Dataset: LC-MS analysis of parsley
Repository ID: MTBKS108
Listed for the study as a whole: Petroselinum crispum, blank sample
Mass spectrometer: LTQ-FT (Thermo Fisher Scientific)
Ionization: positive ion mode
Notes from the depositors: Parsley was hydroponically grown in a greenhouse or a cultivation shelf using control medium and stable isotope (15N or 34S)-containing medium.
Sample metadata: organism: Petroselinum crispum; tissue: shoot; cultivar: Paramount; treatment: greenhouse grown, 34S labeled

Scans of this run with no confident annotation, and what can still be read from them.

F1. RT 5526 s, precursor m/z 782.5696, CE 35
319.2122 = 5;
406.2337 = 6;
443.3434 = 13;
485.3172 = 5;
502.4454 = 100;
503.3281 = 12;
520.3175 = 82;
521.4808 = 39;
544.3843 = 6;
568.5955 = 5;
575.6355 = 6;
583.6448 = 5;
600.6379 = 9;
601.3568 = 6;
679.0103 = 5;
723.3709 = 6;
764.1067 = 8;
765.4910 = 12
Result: A weak lead: PC 36:4, C44H80NO8P, [M+H]+. Confidence 0.57.
Annotated peaks: 502.4454 = C29H60NO5+; 406.2337 = C19H37NO6P+

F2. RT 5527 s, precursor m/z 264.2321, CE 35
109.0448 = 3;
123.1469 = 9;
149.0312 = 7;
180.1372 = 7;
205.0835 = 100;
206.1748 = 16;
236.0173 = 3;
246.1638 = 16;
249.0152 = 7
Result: Tentative composition C17H30NO+. A better scan would help confirm this. Much of the strong signal is not assigned to this ion.

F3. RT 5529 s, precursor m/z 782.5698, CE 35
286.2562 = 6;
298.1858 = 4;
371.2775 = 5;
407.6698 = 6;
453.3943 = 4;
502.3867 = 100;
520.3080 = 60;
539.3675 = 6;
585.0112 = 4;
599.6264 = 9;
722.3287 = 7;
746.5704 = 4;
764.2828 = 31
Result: Tentative composition C44H81NO8P+.

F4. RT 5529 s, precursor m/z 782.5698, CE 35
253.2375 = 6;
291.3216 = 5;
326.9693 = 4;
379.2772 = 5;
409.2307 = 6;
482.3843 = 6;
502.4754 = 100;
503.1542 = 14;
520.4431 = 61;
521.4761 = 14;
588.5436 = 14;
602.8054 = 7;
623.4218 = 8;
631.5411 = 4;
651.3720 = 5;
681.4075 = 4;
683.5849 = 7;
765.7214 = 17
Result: A weak lead: PC 36:4, C44H80NO8P, [M+H]+.

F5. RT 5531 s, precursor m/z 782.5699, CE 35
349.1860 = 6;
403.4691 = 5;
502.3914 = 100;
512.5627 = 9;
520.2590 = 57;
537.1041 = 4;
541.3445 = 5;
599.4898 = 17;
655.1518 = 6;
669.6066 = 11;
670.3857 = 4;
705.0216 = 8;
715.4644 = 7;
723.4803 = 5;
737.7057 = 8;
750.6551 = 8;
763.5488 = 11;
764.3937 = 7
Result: A weak lead: PC 36:4, C44H80NO8P, [M+H]+. Confidence 0.65.
Annotated peaks: 763.5488 = C44H78NO7P+•; 502.3914 = C31H52NO4+

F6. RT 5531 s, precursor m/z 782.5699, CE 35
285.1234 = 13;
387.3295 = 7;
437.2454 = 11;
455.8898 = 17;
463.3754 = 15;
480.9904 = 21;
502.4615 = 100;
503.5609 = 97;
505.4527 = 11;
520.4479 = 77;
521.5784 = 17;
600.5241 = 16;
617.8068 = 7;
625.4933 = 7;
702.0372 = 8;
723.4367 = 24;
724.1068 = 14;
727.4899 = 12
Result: A weak lead: PC 36:4, C44H80NO8P, [M+H]+.

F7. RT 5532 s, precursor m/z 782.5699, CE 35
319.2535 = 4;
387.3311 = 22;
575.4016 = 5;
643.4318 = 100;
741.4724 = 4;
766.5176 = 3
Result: Tentative composition C44H81NO8P+. A better scan would help confirm this. Confidence 0.73.
Annotated peaks: 643.4318 = C35H64O8P+ loss of C9H17N

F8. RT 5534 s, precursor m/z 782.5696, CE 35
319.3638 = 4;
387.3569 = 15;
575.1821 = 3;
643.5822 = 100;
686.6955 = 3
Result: Probably PC 36:4, C44H80NO8P, as [M+H]+. Confidence 0.74.

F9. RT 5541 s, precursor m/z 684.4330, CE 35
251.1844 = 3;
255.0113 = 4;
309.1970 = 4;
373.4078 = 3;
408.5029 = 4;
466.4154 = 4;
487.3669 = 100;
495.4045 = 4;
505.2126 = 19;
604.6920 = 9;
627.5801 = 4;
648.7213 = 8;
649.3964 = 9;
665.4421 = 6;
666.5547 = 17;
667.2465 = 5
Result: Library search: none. Tentative formulas, best first: C36H62NO11+ 0.13.

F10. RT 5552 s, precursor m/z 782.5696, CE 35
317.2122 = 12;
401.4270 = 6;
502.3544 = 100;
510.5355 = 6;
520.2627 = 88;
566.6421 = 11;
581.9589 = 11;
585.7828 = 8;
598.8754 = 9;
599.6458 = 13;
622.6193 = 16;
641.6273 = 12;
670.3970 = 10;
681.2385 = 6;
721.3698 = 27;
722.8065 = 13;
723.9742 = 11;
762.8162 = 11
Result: A weak lead: PC 36:4, C44H80NO8P, [M+H]+. Much of the strong signal is not assigned to this ion.

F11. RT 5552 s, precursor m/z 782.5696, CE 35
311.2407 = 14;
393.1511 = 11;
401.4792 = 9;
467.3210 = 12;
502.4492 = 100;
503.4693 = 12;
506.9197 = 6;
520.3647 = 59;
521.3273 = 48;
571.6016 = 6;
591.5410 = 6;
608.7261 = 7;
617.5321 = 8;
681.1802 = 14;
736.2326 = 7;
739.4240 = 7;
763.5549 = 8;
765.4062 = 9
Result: A weak lead: PC 36:4, C44H80NO8P, [M+H]+. A better scan would help confirm this. Confidence 0.66.
Annotated peaks: 617.5321 = C43H69O2+ loss of CH12NO6P; 521.3273 = C29H48NO5P+•

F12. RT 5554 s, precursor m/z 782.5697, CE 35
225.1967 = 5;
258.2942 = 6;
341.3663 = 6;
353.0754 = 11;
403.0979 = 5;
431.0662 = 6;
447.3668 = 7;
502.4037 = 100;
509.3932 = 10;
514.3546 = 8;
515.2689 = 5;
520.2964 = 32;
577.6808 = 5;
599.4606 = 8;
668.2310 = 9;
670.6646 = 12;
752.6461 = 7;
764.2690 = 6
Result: Probably PC 36:4, C44H80NO8P, as [M+H]+. Confidence 0.71.
Annotated peaks: 502.4037 = C28H57NO4P+

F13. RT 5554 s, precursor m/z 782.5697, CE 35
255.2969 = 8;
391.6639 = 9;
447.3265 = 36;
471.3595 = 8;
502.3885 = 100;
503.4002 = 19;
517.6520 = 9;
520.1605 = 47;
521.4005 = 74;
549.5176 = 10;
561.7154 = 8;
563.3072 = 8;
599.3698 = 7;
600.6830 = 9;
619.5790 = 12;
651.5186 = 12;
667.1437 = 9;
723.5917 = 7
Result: Tentative composition C44H81NO8P+. Confidence 0.78.
Annotated peaks: 599.3698 = C32H56O8P+ loss of C12H25N; 521.4005 = C31H56NO3P+•; 502.3885 = C31H52NO4+; 471.3595 = C27H52O4P+

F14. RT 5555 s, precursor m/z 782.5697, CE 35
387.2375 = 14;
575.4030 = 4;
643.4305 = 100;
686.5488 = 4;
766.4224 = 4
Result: Tentative composition C44H81NO8P+. A better scan would help confirm this.

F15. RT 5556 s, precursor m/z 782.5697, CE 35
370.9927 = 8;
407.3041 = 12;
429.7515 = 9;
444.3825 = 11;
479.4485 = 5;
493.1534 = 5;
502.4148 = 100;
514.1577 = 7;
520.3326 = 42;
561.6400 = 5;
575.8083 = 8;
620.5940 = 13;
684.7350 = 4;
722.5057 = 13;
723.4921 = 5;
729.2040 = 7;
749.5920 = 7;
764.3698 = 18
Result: A weak lead: PC 36:4, C44H80NO8P, [M+H]+. A better scan would help confirm this. Confidence 0.66.
Annotated peaks: 520.3326 = C30H49O5P+•; 444.3825 = C29H50NO2+; 407.3041 = C24H41NO4+•
